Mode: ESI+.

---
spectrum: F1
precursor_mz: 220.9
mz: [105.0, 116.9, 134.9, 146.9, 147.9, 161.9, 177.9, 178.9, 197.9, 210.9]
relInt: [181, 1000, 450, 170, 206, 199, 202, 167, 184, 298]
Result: Reads as inorganic or metal-containing ion. RT = 2.8 min

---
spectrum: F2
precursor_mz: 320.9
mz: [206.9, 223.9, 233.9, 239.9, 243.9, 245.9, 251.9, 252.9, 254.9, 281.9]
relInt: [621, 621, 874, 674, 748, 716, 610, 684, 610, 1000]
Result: Reads as inorganic or metal-containing ion. RT = 2.8 min

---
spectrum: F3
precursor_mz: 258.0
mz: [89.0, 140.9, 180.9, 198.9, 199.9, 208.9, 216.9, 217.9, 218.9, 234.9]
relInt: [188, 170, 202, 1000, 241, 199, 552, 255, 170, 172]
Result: Reads as inorganic or metal-containing ion. RT = 3.8 min

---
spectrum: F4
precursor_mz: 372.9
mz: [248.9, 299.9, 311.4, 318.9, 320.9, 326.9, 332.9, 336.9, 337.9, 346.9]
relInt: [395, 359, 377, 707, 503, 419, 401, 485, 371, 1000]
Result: Reads as inorganic or metal-containing ion. RT = 3.3 min

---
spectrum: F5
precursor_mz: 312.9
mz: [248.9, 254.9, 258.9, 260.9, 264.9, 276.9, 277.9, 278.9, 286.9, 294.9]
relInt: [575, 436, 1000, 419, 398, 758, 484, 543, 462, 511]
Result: Reads as inorganic or metal-containing ion. RT = 3.8 min

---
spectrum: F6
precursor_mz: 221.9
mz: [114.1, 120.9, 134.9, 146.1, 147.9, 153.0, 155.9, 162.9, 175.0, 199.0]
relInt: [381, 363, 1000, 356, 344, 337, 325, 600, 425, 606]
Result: Reads as inorganic or metal-containing ion. RT = 3.5 min

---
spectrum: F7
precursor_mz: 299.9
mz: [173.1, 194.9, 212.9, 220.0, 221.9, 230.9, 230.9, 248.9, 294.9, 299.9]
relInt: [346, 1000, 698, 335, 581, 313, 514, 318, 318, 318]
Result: Reads as inorganic or metal-containing ion. RT = 3.4 min

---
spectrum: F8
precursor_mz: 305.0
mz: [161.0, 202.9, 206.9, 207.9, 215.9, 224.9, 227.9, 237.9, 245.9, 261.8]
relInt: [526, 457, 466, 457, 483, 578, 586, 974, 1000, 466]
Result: Reads as inorganic or metal-containing ion. RT = 3.5 min

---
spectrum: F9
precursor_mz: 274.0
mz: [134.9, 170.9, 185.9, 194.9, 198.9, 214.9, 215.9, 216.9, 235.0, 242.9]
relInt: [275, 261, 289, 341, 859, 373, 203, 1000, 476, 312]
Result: Reads as inorganic or metal-containing ion. RT = 2.7 min

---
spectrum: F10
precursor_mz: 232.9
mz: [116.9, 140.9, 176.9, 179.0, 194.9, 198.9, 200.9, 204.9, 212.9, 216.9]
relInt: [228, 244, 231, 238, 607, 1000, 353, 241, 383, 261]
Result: Reads as inorganic or metal-containing ion. RT = 4.3 min

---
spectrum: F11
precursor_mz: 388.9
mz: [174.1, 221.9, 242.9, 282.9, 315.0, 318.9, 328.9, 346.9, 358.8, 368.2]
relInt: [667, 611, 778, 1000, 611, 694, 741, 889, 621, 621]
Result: Reads as inorganic or metal-containing ion. RT = 2.9 min

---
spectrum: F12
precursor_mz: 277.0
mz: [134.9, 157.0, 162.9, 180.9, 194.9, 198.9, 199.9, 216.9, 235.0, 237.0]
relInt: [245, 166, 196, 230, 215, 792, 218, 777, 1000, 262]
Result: Reads as inorganic or metal-containing ion. RT = 3.8 min

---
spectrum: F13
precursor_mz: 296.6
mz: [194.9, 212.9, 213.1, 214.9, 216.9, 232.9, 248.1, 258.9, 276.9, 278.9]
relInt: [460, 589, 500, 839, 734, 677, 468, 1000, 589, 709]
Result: Reads as inorganic or metal-containing ion. RT = 4.3 min

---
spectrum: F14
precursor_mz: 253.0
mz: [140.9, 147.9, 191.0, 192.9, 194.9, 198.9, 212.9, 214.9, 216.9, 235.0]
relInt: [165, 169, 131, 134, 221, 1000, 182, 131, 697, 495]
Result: Reads as inorganic or metal-containing ion. RT = 4.3 min

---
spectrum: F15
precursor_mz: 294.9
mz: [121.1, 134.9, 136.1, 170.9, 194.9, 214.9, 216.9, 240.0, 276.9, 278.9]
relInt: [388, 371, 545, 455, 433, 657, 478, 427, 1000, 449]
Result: Reads as inorganic or metal-containing ion. RT = 3.0 min

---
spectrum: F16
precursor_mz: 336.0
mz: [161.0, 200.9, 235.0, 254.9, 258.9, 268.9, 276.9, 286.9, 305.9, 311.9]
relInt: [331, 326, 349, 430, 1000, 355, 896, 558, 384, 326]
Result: Reads as inorganic or metal-containing ion. RT = 3.1 min

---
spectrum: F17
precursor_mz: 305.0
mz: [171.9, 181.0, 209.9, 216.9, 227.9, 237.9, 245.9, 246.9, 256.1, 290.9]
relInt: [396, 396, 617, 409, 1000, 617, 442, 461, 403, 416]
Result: Reads as inorganic or metal-containing ion. RT = 2.8 min

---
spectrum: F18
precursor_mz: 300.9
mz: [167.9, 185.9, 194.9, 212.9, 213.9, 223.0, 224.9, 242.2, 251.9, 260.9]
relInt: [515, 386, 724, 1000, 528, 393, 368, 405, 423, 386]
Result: Reads as inorganic or metal-containing ion. RT = 3.5 min

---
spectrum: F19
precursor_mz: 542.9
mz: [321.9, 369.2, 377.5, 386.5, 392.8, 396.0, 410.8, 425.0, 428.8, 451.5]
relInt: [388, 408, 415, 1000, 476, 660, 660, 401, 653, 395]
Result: Reads as inorganic or metal-containing ion. RT = 3.0 min

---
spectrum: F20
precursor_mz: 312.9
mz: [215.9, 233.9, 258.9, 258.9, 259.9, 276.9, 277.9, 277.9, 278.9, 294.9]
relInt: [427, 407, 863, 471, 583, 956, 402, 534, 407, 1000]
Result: Reads as inorganic or metal-containing ion. RT = 2.7 min

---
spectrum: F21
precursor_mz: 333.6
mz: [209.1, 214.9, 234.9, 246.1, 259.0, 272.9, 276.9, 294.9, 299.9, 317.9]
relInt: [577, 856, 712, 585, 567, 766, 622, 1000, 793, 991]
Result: Reads as inorganic or metal-containing ion. RT = 3.1 min

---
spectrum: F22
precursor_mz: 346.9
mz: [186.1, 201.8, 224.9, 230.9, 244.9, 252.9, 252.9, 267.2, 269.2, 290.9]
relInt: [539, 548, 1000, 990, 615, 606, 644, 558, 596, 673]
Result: Reads as inorganic or metal-containing ion. RT = 2.9 min

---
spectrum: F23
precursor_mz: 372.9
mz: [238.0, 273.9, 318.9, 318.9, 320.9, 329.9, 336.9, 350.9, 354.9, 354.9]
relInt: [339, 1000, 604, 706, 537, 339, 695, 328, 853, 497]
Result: Reads as inorganic or metal-containing ion. RT = 3.8 min

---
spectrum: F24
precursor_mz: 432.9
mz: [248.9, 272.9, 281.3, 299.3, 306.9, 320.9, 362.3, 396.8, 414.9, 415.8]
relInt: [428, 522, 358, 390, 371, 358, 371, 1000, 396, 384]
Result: Reads as inorganic or metal-containing ion. RT = 2.5 min

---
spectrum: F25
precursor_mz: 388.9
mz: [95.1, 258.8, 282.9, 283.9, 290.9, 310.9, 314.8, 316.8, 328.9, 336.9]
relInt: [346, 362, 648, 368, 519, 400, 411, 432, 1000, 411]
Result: Reads as inorganic or metal-containing ion. RT = 3.9 min

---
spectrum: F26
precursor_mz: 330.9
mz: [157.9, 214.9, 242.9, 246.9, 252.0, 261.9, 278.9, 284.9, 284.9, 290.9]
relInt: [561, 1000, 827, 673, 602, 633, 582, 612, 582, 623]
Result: Reads as inorganic or metal-containing ion. RT = 3.8 min

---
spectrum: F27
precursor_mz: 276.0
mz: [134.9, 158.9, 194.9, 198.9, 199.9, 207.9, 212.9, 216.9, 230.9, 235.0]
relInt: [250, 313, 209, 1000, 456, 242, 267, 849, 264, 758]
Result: Reads as inorganic or metal-containing ion. RT = 4.1 min

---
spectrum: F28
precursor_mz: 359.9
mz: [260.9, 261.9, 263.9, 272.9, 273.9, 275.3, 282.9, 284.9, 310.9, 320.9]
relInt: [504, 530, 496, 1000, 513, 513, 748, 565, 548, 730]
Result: Reads as inorganic or metal-containing ion. RT = 2.9 min

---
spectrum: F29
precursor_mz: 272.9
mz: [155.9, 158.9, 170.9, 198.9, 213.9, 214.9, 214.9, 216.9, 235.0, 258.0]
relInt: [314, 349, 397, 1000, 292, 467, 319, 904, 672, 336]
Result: Reads as inorganic or metal-containing ion. RT = 3.1 min

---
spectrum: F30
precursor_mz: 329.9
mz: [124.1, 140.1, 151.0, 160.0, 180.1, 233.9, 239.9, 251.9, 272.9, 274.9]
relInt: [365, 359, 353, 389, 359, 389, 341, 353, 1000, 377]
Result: Reads as inorganic or metal-containing ion. RT = 4.2 min

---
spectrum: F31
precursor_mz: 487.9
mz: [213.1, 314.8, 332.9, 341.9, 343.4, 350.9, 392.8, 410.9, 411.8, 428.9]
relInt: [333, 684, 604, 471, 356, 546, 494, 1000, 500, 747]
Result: Reads as inorganic or metal-containing ion. RT = 3.0 min

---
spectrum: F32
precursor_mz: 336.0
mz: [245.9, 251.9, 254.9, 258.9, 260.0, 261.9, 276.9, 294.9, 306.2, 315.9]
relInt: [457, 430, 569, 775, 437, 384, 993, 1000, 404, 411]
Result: Reads as inorganic or metal-containing ion. RT = 3.8 min

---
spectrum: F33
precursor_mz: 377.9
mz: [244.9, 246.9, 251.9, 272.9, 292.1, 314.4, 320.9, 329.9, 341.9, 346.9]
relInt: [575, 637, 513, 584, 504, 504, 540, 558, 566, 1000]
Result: Reads as inorganic or metal-containing ion. RT = 4.4 min

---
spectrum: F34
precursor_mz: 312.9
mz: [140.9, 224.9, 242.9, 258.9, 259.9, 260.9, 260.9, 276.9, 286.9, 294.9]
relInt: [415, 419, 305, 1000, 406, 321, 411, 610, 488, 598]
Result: Reads as inorganic or metal-containing ion. RT = 3.2 min

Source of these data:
Listed for the study as a whole: Acropora yongei, Pocillopora damicornis, Bryopsis, Halimeda
MS platform: maXis
Method: maXis instrument
Data set: coral-algae laboratory interaction experiments
Tags: coral, algae
